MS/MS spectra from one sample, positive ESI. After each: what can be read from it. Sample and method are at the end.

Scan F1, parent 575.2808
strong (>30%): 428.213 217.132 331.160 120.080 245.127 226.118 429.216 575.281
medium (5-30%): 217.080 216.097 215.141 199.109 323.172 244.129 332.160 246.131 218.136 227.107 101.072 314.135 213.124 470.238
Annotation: [M+H]+ of C27H38N6O8; probably NC(=O)CCC(NC(=O)C1CCCN1C(=O)C1CCCN1C(=O)C(N)Cc1ccccc1)C(=O)NC(CO)C(=O)O or a near isomer. Estimated probability 0.75. RT = 117 s.
Possible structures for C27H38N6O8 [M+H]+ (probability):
- NC(=O)CCC(NC(=O)C1CCCN1C(=O)C1CCCN1C(=O)C(N)Cc1ccccc1)C(=O)NC(CO)C(=O)O: 0.75
- other: 0.25
Peaks:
- 101.072: C4H9N2O+
- 120.080: C8H10N+
- 199.109: C9H15N2O3+
- 213.124: C10H17N2O3+
- 226.118: C10H16N3O3+
- 244.129: C10H18N3O4+
- 314.135: C13H20N3O6+
- 470.238: C24H32N5O5+
- 575.281: C27H39N6O8+ (precursor)

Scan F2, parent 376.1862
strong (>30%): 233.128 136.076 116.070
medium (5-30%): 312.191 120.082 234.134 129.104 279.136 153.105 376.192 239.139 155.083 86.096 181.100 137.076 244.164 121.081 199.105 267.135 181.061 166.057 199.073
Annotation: Ion formula probably C19H26N3O5+. Estimated probability 0.58. RT = 117 s.
Possible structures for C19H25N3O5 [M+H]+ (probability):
- Tyr-Pro-Pro, NC(Cc1ccc(O)cc1)C(=O)N1CCCC1C(=O)N1CCCC1C(=O)O: 0.20
- Pro-Tyr-Pro, O=C(NC(Cc1ccc(O)cc1)C(=O)N1CCCC1C(=O)O)C1CCCN1: 0.14
- other: 0.66
Peaks:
- 86.096: C5H12N+
- 116.070: C5H10NO2+
- 120.082: C8H10N+
- 129.104: C6H13N2O+
- 136.076: C8H10NO+
- 155.083: C7H11N2O2+
- 181.061: C8H9N2O3+
- 181.100: C14H13+
- 199.073: C8H11N2O4+
- 233.128: C13H17N2O2+
- 239.139: C12H19N2O3+
- 244.164: C11H22N3O3+
- 267.135: C13H19N2O4+
- 279.136: C14H19N2O4+ (C5H7NO lost)

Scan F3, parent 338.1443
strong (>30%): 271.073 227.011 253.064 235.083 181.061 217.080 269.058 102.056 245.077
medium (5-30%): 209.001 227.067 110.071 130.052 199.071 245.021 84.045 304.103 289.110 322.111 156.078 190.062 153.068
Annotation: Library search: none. No confident formula. Fragments with one fitting formula: 102.056 C4H8NO2+, 84.045 C4H6NO+. Commonly read as 84.045 (glutamate or glutamine fragment), though other structures fit. RT = 122 s

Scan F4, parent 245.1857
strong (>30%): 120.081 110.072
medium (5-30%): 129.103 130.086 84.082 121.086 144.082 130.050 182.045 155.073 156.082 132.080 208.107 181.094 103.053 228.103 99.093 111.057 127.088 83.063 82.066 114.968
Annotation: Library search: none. Formula candidates: C12H25N2O3+ (61% of fragment height). Fragments with one fitting formula: 99.093 C5H11N2+, 84.082 C5H10N+, 82.066 C5H8N+. Commonly read as 84.082 (lysine or pipecolate immonium), though other structures fit. RT = 124 s

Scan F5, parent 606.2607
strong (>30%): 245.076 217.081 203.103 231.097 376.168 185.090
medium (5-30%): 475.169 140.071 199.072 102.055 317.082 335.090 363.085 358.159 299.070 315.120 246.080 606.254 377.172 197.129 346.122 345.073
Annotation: C24H40N5O13+; most likely C24H39N5O13 as [M+H]+. No structure assigned. Estimated probability 0.89. RT = 130 s.
Peaks:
- 102.055: C4H8NO2+
- 140.071: C7H10NO2+
- 197.129: C10H17N2O2+
- 199.072: C8H11N2O4+
- 203.103: C8H15N2O4+
- 217.081: C8H13N2O5+
- 231.097: C9H15N2O5+
- 245.076: C9H13N2O6+
- 335.090: C8H19N2O12+
- 363.085: C9H19N2O13+

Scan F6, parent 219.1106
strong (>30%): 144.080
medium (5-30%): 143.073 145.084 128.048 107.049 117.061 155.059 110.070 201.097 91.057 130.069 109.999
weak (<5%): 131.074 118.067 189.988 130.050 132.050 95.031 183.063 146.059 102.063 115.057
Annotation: Ion formula probably C12H15N2O2+. This scan alone may not settle the call. Estimated probability 0.81. RT = 131 s.
Possible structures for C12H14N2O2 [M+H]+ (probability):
- COC(=O)NCCc1c[nH]c2ccccc12: 0.10
- N-hydroxy-N-[2-(1H-indol-3-yl)ethyl]acetamide, CC(=O)N(O)CCc1c[nH]c2ccccc12: 0.03
- other: 0.87
Peaks:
- 107.049: C7H7O+
- 118.067: C8H8N+
- 128.048: C9H6N+ (C3H9NO2 lost)
- 144.080: C10H10N+ (C2H5NO2 lost)
- 155.059: C10H7N2+ (C2H8O2 lost)

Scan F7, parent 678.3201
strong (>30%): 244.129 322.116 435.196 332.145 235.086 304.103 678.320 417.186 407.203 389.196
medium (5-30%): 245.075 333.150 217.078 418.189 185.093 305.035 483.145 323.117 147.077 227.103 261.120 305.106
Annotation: Ion formula probably C29H44N9O10+. Estimated probability 0.51. RT = 134 s.
Peaks:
- 147.077: C5H11N2O3+
- 185.093: C8H13N2O3+
- 235.086: C15H11N2O+
- 483.145: C18H23N6O10+
- 678.320: C29H44N9O10+ (precursor)

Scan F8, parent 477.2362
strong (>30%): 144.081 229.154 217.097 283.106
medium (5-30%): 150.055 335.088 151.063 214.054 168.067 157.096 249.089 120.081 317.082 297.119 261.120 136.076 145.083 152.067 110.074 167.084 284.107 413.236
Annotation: C20H37N4O7S+; most likely C20H36N4O7S as [M+H]+. No structure assigned. This scan alone may not settle the call. Estimated probability 0.86. RT = 137 s.
Possible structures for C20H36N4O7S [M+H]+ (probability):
- CCC(C)C(NC(=O)C1CCCN1C(=O)C(CCS(C)=O)NC(=O)C(N)C(C)O)C(=O)O (in silico): 0.07
- CC(C)CC(NC(=O)C1CCCN1C(=O)C(CCS(C)=O)NC(=O)C(N)C(C)O)C(=O)O (in silico): 0.03
- other: 0.90
Peaks:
- 120.081: C8H10N+
- 136.076: C8H10NO+
- 144.081: C10H10N+
- 150.055: C8H8NO2+
- 157.096: C7H13N2O2+
- 168.067: C8H10NO3+
- 214.054: C9H12NO3S+
- 217.097: C12H13N2O2+
- 229.154: C11H21N2O3+
- 317.082: C12H17N2O6S+
- 335.088: C12H19N2O7S+

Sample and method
Source given for the study: environmental samples
Acquired on: maXis
Preparation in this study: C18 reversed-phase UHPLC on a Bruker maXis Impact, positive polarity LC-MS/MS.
Setting: cave
Material: bacterial isolate
Study: Cave Bacteria Metabolic Profiling
Tags: Cave Bacteria
